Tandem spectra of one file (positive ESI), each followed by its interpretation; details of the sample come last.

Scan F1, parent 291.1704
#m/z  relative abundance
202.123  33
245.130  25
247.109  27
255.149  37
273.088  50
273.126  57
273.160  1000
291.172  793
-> [M+H]+ of C16H22N2O3; a weak lead is Procaterol, CCC(NC(C)C)C(O)c1ccc(O)c2nc(O)ccc12 or something close to it. RT = 2.0 min.
Fragment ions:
- 273.160 = C16H21N2O2+
- 291.172 = precursor
Structure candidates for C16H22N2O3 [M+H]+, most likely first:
- Procaterol, CCC(NC(C)C)C(O)c1ccc(O)c2nc(O)ccc12, p=39%
- CC1CC23NC4CCN2C(=O)CCC32C(CC(=O)C42)C1O (in silico), p=3%
- none of these, p=58%

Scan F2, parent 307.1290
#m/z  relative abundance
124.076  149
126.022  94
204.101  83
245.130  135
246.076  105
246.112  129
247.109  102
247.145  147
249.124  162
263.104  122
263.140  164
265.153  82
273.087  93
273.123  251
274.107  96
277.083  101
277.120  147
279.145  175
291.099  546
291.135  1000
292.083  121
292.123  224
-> Ion formula probably C15H19N2O5+. RT = 2.0 min

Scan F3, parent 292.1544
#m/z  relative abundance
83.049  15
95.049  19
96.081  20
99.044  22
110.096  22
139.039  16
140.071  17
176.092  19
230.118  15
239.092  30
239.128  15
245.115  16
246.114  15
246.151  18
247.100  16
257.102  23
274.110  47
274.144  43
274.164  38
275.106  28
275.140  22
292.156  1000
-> Ion formula probably C16H22NO4+. RT = 2.0 min.
Fragment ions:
- 83.049 = C5H7O+
- 95.049 = C6H7O+
- 96.081 = C6H10N+
- 99.044 = C5H7O2+
- 110.096 = C7H12N+
- 139.039 = C7H7O3+
- 140.071 = C7H10NO2+
- 176.092 = C7H14NO4+
- 230.118 = C14H16NO2+
- 239.128 = C13H19O4+
- 274.144 = C16H20NO3+
- 292.156 = precursor

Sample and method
Source given for the study: Ocean Environmental Samples
Mass spectrometer: Q Exactive
Method: Q Exactive
Project: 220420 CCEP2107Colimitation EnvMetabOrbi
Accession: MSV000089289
